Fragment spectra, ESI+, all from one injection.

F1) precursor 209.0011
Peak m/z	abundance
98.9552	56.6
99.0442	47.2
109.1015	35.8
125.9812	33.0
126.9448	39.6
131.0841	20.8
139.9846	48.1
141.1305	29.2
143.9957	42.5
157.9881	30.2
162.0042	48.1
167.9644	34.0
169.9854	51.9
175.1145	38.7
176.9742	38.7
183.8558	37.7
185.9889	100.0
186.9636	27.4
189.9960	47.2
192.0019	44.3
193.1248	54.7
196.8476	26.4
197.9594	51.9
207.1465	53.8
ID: Neutral losses: CH4O to 176.9742. tR 1.2 min.

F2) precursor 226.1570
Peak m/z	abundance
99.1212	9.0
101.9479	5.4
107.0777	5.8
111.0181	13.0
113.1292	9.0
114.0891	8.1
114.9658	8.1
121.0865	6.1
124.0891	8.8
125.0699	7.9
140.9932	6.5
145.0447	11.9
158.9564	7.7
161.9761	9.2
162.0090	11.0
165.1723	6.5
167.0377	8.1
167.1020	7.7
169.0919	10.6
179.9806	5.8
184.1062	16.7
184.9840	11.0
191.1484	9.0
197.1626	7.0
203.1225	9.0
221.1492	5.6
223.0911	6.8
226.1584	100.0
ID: Not annotated. tR 6.8 min.

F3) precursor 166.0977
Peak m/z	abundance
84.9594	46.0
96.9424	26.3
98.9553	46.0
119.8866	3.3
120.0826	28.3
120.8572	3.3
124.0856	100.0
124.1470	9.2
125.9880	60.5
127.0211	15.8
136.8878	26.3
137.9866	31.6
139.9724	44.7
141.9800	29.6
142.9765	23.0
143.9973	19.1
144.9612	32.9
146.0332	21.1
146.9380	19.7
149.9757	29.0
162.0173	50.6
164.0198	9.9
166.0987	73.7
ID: Tentative composition C8H12N3O+. This spectrum alone may not be enough to confirm it. Some main peaks are unassigned, so the spectrum may be mixed. tR 3.4 min.

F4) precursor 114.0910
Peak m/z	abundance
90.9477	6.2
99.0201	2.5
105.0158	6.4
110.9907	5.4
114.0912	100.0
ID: Tentative composition C6H12NO+. tR 3.8 min.

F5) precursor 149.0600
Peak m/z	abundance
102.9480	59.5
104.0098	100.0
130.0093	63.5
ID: Tentative composition C9H9O2+. Some main peaks are unassigned, so the spectrum may be mixed. tR 4.0 min.

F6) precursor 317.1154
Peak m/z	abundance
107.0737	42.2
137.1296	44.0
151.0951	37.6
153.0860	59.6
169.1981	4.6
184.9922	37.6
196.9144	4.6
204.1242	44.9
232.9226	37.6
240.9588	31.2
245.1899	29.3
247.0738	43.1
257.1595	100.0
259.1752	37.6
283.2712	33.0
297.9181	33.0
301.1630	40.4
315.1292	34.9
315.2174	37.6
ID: Tentative composition C16H22KO4+. Another ion of the same compound would help confirm this. Some main peaks are unassigned, so the spectrum may be mixed. tR 6.5 min.

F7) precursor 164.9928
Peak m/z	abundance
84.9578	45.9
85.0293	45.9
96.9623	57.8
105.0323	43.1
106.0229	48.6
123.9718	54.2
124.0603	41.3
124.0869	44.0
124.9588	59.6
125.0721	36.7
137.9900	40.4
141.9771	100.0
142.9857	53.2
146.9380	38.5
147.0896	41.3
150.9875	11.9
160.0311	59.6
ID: Unknown. tR 1.5 min.

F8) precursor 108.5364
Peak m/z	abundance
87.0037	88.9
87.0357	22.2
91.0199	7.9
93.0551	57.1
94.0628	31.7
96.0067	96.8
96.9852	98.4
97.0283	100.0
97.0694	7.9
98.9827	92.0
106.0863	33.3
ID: No confident match or formula. tR 4.7 min.

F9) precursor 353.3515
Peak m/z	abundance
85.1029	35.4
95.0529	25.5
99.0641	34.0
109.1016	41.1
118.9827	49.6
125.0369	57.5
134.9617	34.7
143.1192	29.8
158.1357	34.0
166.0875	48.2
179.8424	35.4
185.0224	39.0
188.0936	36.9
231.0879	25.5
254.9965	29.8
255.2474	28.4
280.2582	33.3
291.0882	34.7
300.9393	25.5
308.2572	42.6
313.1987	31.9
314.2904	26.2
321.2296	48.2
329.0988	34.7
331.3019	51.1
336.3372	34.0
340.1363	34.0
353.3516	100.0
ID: Low-mass fragments fit 143.1192 C7H15N2O+, 109.1016 C8H13+. tR 6.1 min.

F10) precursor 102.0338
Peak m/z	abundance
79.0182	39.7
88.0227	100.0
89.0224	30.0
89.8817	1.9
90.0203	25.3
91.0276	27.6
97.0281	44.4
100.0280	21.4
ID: Not annotated. tR 6.8 min.

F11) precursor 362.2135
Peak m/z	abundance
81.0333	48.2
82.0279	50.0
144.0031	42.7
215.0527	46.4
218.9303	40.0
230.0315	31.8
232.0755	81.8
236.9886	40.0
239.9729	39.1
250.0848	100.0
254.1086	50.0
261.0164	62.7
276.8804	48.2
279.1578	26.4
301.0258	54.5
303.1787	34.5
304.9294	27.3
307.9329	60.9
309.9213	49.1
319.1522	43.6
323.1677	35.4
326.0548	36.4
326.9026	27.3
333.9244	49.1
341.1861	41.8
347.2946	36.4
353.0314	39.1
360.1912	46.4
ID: Tentative composition C24H28NO2+. Some main peaks are unassigned, so the spectrum may be mixed. tR 1.9 min.

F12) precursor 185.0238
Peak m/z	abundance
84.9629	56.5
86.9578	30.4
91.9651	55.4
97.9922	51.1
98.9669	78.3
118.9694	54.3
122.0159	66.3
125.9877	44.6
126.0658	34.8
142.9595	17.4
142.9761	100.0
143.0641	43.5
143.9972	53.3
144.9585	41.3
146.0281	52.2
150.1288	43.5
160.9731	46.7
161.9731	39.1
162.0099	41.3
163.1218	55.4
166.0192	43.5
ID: Neutral losses: C3H6 to 142.9761. tR 5.0 min.

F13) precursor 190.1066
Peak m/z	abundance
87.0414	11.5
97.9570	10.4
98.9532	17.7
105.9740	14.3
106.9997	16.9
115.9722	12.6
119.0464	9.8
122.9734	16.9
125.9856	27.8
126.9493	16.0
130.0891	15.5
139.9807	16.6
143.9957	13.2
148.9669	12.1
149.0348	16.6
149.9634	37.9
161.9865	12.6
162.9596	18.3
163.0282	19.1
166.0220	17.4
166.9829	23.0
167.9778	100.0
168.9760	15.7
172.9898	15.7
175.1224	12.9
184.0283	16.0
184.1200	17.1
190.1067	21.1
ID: Tentative composition C8H16NO4+. This spectrum alone may not be enough to confirm it. Some main peaks are unassigned, so the spectrum may be mixed. tR 2.8 min.

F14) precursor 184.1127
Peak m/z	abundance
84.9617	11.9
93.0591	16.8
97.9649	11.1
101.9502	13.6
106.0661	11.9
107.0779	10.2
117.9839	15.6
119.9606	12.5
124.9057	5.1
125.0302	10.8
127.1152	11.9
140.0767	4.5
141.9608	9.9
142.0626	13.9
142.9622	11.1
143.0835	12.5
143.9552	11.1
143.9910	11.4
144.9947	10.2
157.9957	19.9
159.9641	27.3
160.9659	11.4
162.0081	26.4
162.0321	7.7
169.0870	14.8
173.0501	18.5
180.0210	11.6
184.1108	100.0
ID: Neutral losses: C6H6 to 106.0661. Low-mass fragments fit 106.0661 C7H8N+. tR 5.9 min.

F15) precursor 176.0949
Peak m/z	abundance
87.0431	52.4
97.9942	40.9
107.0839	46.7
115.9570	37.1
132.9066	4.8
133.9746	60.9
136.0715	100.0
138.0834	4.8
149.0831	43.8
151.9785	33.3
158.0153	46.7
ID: Neutral losses: HCN to 149.0831. tR 5.7 min.

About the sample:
Listed for the study as a whole: Homo sapiens, environmental samples
MS platform: maXis
Preparation in this study: Skin swabs extracted; C18 reversed-phase LC-MS/MS, positive mode, maXis qTOF.
Run details: method: C18 reversed-phase, positive mode, maXis
Study: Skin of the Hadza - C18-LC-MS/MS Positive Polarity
